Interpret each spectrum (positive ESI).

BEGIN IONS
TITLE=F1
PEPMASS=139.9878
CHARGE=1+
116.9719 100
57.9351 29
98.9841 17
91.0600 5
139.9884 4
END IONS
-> Likely inorganic or metal-containing ion. Confidence 0.80. Elutes at 4.8 min.

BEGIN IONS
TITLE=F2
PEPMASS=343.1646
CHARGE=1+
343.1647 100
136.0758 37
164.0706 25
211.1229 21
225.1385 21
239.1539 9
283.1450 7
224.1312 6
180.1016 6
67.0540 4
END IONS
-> Tentative composition C19H23N2O4+. May be an in-source fragment. Confidence 0.88. Elutes at 4.8 min.
Annotated peaks: 343.1647 C19H23N2O4+ (precursor); 283.1450 C17H19N2O2+ (loss of C2H4O2); 239.1539 C16H19N2+; 225.1385 C15H17N2+; 224.1312 C15H16N2+•; 211.1229 C14H15N2+; 180.1016 C10H14NO2+; 164.0706 C9H10NO2+; 136.0758 C8H10NO+; 67.0540 C5H7+

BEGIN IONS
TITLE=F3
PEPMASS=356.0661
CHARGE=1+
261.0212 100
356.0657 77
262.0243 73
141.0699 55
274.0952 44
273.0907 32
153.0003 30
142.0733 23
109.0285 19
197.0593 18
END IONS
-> Probably not a sample metabolite as such: calcium adduct ion, CaC10H21N2O7Cl+. Confidence 0.51. Elutes at 4.8 min.

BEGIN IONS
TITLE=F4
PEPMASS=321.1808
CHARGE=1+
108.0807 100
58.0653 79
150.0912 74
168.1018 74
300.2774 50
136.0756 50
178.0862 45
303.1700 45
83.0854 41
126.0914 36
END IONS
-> C17H25N2O4+; most likely C17H24N2O4 as [M+H]+. No structure assigned. This scan alone may not settle the call. Confidence 0.80. Elutes at 4.8 min.
Annotated peaks: 303.1700 C17H23N2O3+ (loss of H2O); 178.0862 C10H12NO2+; 168.1018 C9H14NO2+; 150.0912 C9H12NO+; 136.0756 C8H10NO+; 126.0914 C7H12NO+; 108.0807 C7H10N+; 83.0854 C6H11+; 58.0653 C3H8N+

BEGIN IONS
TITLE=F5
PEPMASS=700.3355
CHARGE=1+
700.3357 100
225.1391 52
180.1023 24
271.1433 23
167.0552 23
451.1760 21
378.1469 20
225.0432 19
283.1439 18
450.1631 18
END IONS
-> No formula scored well. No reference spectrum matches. Elutes at 4.9 min.

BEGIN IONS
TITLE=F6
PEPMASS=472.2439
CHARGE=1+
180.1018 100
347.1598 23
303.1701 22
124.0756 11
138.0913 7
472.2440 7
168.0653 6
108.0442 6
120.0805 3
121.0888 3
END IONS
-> Tentative composition C25H34N3O6+. Another ion of the same compound would help confirm this. Confidence 0.82. Elutes at 4.9 min.
Annotated peaks: 472.2440 C25H34N3O6+ (precursor); 347.1598 C18H23N2O5+; 303.1701 C17H23N2O3+; 180.1018 C10H14NO2+; 168.0653 C8H10NO3+; 138.0913 C8H12NO+; 124.0756 C7H10NO+; 108.0442 C6H6NO+

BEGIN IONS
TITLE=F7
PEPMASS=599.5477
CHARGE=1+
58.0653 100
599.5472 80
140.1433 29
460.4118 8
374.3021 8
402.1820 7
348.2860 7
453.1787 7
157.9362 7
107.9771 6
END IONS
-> Tentative composition C35H67N8+. Confidence 0.70. Elutes at 4.9 min.
Structure candidates for C35H66N8 [M+H]+, most likely first: CC(C)(C)CC(C)(C)Nc1nc2nc(n1)N(C1CC(C)(C)NC(C)(C)C1)CCCCCCN2C1CC(C)(C)NC(C)(C)C1 16%; Cc1nc(NC2CCCCC2)nc(N(CCCCCCN(C)C2CC(C)(C)NC(C)(C)C2)C2CC(C)(C)NC(C)(C)C2)n1 10%; not listed 74%
Annotated peaks: 599.5472 C35H67N8+ (precursor); 460.4118 C26H50N7+; 374.3021 C20H36N7+; 348.2860 C18H34N7+; 140.1433 C9H18N+; 58.0653 C3H8N+

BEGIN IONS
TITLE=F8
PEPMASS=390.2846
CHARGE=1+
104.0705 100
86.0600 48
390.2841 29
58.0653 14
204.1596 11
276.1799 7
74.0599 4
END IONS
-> Tentative composition C20H40NO6+. This scan alone may not settle the call. Confidence 0.73. Elutes at 4.9 min.
Annotated peaks: 390.2841 C20H40NO6+ (precursor); 276.1799 C13H26NO5+; 204.1596 C10H22NO3+; 104.0705 C4H10NO2+; 86.0600 C4H8NO+; 58.0653 C3H8N+

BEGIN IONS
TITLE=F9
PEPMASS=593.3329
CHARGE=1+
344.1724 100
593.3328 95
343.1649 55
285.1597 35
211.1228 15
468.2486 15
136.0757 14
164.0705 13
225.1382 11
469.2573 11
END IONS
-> C33H45N4O6+; most likely C33H44N4O6 as [M+H]+. No structure assigned. Class: Tetrapyrroles and derivatives. Confidence 0.74. Elutes at 4.9 min.
Structure candidates for C33H44N4O6 [M+H]+, most likely first: CCC1=C(C)C(CC2=NC(=Cc3[nH]c(CC4NC(=O)C(C)C4CC)c(C)c3CCC(=O)O)C(CCC(=O)O)=C2C)NC1=O (in silico) 17%; not listed 83%
Annotated peaks: 593.3328 C33H45N4O6+ (precursor); 469.2573 C28H37O6+; 468.2486 C26H34N3O5+; 344.1724 C19H24N2O4+•; 343.1649 C19H23N2O4+; 285.1597 C17H21N2O2+; 225.1382 C15H17N2+; 211.1228 C14H15N2+; 164.0705 C9H10NO2+; 136.0757 C8H10NO+

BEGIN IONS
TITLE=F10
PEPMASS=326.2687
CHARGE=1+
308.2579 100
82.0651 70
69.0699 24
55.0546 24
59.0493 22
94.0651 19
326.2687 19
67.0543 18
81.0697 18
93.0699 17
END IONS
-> A weak lead: SPB 19:3;O3, C19H35NO3, [M+H]+. Confidence 0.75. Elutes at 5.0 min.
Annotated peaks: 326.2687 C19H36NO3+ (precursor); 308.2579 C19H34NO2+ (loss of H2O); 94.0651 C6H8N+; 93.0699 C7H9+; 82.0651 C5H8N+; 81.0697 C6H9+; 69.0699 C5H9+; 67.0543 C5H7+; 59.0493 C3H7O+; 55.0546 C4H7+

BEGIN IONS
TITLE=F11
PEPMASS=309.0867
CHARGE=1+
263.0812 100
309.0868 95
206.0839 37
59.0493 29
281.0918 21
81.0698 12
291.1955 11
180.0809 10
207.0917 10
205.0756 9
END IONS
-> [M+H]+ of C17H12N2O4, probably Flazin, O=C(O)c1cc2c([nH]c3ccccc32)c(-c2ccc(CO)o2)n1. Class: Harmala alkaloids. Confidence 0.72. Elutes at 5.0 min.
Structure candidates for C17H12N2O4 [M+H]+, most likely first: Flazin, O=C(O)c1cc2c([nH]c3ccccc32)c(-c2ccc(CO)o2)n1 72%; not listed 28%
Annotated peaks: 309.0868 C17H13N2O4+ (precursor); 281.0918 C16H13N2O3+ (loss of CO); 263.0812 C16H11N2O2+ (loss of CH2O2); 207.0917 C14H11N2+; 206.0839 C14H10N2+•; 205.0756 C14H9N2+; 180.0809 C13H10N+

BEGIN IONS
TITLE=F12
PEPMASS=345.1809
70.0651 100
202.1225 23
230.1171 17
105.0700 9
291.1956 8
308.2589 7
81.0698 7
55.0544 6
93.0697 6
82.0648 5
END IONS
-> C19H25N2O4+; most likely C19H24N2O4 as [M+H]+. No structure assigned. Confidence 0.89. Elutes at 5.0 min.
Structure candidates for C19H24N2O4 [M+H]+, most likely first: O=C(O)C1CCCN1C(=O)C1CCCN1C(=O)CCc1ccccc1 (in silico) 15%; not listed 85%
Annotated peaks: 230.1171 C14H16NO2+; 202.1225 C13H16NO+; 105.0700 C8H9+; 93.0697 C7H9+; 82.0648 C5H8N+; 81.0698 C6H9+; 70.0651 C4H8N+; 55.0544 C4H7+

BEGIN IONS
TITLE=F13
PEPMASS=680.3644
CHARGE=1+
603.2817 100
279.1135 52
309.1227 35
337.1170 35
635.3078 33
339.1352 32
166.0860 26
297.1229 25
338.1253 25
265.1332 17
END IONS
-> Losses from the precursor: C2H7N to 635.3078. No formula scored well. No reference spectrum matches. Elutes at 5.1 min.

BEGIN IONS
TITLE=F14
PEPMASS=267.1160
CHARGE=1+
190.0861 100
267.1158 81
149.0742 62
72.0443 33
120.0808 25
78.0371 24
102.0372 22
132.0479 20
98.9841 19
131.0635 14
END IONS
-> [M+H]+ of C13H18N2O2S, probably 3-[(2-phenylacetyl)amino]-N-(2-sulfanylethyl)propanamide, O=C(CCNC(=O)Cc1ccccc1)NCCS. Confidence 0.72. Elutes at 5.1 min.
Structure candidates for C13H18N2O2S [M+H]+, most likely first: 3-[(2-phenylacetyl)amino]-N-(2-sulfanylethyl)propanamide, O=C(CCNC(=O)Cc1ccccc1)NCCS 72%; not listed 28%
Annotated peaks: 267.1158 C13H19N2O2S+ (precursor); 190.0861 C11H12NO2+ (loss of C2H7NS); 149.0742 C5H13N2OS+; 132.0479 C5H10NOS+; 131.0635 C5H11N2S+; 120.0808 C8H10N+; 102.0372 C4H8NS+; 78.0371 C2H8NS+; 72.0443 C3H6NO+

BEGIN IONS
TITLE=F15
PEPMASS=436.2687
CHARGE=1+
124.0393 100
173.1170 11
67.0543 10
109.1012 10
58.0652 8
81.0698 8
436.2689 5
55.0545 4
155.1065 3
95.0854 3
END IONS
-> Ranked ion formulas (unconfirmed): C24H38NO6+ 0.87. Under C24H38NO6+: assigned ions: 173.1170 C9H17O3+, 109.1012 C8H13+, 81.0698 C6H9+, 67.0543 C5H7+, 55.0545 C4H7+. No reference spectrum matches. Elutes at 5.2 min.

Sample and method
Sample origin: Mus musculus
Mass spectrometer: Q Exactive
Run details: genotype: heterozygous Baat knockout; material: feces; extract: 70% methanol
Data set: BAAT knockout mouse metabolome
